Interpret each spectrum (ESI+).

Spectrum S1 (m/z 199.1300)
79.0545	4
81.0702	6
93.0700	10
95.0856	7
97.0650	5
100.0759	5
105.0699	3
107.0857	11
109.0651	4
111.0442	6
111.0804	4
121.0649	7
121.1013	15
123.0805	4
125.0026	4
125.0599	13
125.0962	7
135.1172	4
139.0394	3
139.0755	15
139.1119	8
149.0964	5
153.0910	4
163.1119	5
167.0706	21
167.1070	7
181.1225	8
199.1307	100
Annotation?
Ion formula probably C9H20NaO3+. This ion alone may not settle the call. RT = 5.6 min

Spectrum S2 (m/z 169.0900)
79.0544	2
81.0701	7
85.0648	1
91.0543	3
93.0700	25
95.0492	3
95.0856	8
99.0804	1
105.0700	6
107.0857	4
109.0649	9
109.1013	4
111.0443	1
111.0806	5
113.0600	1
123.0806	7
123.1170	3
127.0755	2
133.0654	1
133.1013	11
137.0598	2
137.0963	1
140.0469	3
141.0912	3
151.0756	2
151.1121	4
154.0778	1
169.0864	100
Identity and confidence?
No confident formula. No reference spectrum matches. RT = 6.0 min

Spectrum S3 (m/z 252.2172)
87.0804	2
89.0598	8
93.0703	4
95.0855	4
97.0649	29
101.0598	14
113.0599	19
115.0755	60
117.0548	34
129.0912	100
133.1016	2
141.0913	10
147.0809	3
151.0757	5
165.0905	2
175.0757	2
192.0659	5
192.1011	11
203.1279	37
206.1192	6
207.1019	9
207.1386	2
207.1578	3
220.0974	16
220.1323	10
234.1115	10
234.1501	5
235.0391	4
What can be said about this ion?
Ion C12H30NO4+, likely [M+NH4]+ of C12H26O4; structure open. A better scan would help confirm this. (p = 0.88). RT = 5.3 min

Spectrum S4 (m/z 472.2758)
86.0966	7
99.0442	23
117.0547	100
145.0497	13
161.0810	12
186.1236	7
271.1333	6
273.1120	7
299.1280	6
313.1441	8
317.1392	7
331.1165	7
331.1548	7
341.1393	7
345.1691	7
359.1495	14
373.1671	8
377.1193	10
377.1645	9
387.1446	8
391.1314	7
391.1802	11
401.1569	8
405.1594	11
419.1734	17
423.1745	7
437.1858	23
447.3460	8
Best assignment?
Low-mass fragments fit 145.0497 C6H9O4+, 117.0547 C5H9O3+, 99.0442 C5H7O2+. No confident formula. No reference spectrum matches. RT = 5.7 min

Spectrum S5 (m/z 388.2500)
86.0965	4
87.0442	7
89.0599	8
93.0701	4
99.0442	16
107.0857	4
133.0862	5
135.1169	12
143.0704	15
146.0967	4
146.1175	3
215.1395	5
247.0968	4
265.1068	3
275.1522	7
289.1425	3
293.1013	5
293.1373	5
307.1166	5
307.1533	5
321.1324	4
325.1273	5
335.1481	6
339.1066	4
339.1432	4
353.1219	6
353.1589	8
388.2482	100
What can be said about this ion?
Ion formula probably C23H34NO4+. A better scan would help confirm this. (p = 0.61). RT = 5.2 min

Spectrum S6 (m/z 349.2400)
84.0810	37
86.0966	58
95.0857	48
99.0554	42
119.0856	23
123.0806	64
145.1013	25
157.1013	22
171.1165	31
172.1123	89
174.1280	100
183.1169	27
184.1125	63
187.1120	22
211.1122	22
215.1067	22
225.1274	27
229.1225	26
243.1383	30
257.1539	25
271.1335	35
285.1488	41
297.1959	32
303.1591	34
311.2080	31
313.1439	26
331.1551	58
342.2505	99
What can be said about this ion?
Low-mass fragments fit 174.1280 C12H16N+, 172.1123 C12H14N+, 123.0806 C8H11O+. No confident formula. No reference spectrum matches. RT = 6.0 min

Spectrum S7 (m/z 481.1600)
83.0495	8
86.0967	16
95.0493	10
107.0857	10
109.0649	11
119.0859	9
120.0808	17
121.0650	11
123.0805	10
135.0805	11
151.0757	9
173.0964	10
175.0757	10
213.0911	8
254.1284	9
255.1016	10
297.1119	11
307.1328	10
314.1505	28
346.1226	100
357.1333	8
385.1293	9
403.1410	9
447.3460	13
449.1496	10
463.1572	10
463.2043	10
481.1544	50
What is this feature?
Low-mass fragments fit 120.0808 C8H10N+, 109.0649 C7H9O+, 86.0967 C5H12N+. Possible markers: 120.0808 (phenylalanine immonium), 86.0967 (leucine or isoleucine immonium). No confident formula. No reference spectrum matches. RT = 5.2 min

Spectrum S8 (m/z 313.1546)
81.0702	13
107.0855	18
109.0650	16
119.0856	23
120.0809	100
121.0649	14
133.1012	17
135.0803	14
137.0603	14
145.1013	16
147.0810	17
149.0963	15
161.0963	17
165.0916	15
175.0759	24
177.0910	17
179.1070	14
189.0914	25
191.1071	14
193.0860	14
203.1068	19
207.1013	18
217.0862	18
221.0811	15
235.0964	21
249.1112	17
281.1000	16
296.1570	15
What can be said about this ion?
Formula candidates: C18H21N2O3+ (score 0.57, explains 82%). The first would be C18H20N2O3 as [M+H]+. Under C18H21N2O3+: assigned ions: 189.0914 C12H13O2+, 175.0759 C11H11O2+, 120.0809 C8H10N+. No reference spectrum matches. RT = 5.6 min

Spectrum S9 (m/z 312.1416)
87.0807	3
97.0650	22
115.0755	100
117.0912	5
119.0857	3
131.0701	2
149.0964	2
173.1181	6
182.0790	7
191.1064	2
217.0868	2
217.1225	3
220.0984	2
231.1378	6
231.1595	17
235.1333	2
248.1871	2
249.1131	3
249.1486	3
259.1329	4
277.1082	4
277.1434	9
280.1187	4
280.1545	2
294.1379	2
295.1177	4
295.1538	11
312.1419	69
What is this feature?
Ion formula probably C13H23NNaO6+. This ion alone may not settle the call. (p = 0.89). RT = 6.0 min

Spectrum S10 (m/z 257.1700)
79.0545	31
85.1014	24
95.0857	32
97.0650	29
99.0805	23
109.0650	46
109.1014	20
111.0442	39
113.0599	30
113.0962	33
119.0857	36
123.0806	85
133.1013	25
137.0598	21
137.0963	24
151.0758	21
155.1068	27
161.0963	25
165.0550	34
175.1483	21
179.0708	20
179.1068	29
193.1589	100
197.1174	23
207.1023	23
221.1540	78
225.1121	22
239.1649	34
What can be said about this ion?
Low-mass fragments fit 123.0806 C8H11O+, 113.0962 C7H13O+, 109.0650 C7H9O+. No confident formula. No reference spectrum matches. RT = 6.0 min

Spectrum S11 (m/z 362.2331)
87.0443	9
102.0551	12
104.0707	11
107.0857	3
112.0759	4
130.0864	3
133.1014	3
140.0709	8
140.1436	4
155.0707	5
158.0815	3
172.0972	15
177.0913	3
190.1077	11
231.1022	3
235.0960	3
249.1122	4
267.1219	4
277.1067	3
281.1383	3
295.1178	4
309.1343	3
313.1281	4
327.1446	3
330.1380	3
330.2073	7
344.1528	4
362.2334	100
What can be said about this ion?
Precursor loses CH4O to 330.2073. Peaks explained: 172.0972 C8H14NO3+, 102.0551 C4H8NO2+. Ion C21H32NO4+, likely [M+H]+ of C21H31NO4; structure open. (p = 0.74). RT = 5.3 min

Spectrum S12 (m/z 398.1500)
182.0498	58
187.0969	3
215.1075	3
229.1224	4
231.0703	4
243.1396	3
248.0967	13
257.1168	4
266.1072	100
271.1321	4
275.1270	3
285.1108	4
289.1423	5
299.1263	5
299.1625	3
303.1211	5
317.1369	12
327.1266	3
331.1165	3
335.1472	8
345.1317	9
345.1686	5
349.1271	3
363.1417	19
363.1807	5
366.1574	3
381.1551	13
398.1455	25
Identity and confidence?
Precursor loses C5H8O4 to 266.1072. Tentatively 2-Methylthioribosyl-trans-zeatin, CSc1nc(NCC=C(C)CO)c2ncn(C3OC(CO)C(O)C3O)c2n1 or a related isomer (C16H23N5O5S, [M+H]+). (p = 0.51). RT = 5.1 min.
Chance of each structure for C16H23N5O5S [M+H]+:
2-Methylthioribosyl-trans-zeatin, CSc1nc(NCC=C(C)CO)c2ncn(C3OC(CO)C(O)C3O)c2n1, p=27%
none of these, p=73%

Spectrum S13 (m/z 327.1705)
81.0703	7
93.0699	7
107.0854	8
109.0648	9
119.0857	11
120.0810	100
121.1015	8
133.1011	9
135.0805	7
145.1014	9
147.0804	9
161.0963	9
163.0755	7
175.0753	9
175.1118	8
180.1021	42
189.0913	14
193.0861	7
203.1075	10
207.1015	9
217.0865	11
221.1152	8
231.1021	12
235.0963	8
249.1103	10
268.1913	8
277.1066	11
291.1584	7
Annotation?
Formula candidates: C19H23N2O3+ (score 0.72, explains 83%). The first would be C19H22N2O3 as [M+H]+. Under C19H23N2O3+: main product ions: 180.1021 C10H14NO2+, 120.0810 C8H10N+. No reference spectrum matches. RT = 6.2 min

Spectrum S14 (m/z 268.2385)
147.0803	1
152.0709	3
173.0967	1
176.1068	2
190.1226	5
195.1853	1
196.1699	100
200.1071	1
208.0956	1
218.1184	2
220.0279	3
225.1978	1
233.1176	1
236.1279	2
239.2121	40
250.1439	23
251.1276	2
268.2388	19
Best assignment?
Formula candidates: C15H30N3O+ (score 0.43, explains 46%). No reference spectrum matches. RT = 6.1 min

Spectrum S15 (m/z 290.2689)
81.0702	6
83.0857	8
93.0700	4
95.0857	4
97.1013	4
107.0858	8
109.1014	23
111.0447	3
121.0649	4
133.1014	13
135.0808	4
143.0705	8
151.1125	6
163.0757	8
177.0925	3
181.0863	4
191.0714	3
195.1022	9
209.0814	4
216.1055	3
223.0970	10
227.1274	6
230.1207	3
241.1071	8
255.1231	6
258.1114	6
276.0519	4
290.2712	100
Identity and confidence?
Low-mass fragments fit 83.0857 C6H11+, 81.0702 C6H9+. No confident formula. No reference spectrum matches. RT = 5.8 min

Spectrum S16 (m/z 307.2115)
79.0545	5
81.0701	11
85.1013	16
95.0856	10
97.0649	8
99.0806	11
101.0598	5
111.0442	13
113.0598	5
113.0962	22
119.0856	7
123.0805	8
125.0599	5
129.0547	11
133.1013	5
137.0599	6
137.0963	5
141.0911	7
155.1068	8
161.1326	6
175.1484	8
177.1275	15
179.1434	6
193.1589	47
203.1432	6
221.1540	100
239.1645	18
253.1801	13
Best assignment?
Precursor loses 3 H2O to 253.1801. Ion formula C15H31O6+; adduct and structure open. A better scan would help confirm this. (p = 0.90). RT = 5.8 min

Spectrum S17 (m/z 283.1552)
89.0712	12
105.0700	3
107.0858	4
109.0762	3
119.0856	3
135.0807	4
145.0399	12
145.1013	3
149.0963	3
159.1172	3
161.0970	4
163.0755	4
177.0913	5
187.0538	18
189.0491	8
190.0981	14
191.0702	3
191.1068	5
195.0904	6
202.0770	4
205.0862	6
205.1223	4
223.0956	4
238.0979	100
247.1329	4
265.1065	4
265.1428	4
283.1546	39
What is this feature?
Likely calcium adduct ion: CaC10H26N3O2Na+. (p = 0.61). RT = 5.2 min

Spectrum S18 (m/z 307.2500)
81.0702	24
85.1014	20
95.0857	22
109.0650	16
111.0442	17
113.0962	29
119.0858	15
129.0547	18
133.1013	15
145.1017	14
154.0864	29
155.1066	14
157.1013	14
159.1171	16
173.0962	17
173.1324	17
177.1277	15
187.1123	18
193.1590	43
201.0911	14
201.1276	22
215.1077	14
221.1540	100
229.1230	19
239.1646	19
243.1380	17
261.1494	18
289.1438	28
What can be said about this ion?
Low-mass fragments fit 95.0857 C7H11+, 85.1014 C6H13+, 81.0702 C6H9+. No confident formula. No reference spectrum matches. RT = 6.1 min

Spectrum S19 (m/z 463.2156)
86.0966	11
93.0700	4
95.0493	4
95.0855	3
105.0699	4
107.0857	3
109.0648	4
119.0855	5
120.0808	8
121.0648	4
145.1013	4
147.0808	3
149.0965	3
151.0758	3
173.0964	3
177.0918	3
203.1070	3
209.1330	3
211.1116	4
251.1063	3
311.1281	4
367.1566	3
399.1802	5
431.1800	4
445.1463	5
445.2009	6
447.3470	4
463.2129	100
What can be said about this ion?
Low-mass fragments fit 120.0808 C8H10N+, 119.0855 C9H11+, 86.0966 C5H12N+. Possible markers: 120.0808 (phenylalanine immonium), 86.0966 (leucine or isoleucine immonium). No confident formula. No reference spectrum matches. RT = 5.6 min

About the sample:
Source given for the study: environmental samples
Mass spectrometer: Q Exactive
Study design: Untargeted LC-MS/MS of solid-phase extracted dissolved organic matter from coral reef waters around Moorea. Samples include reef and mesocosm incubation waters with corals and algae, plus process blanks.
Extract: solid-phase extraction (PPL)
Material: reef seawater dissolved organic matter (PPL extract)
Setting: coral reef, Moorea
Data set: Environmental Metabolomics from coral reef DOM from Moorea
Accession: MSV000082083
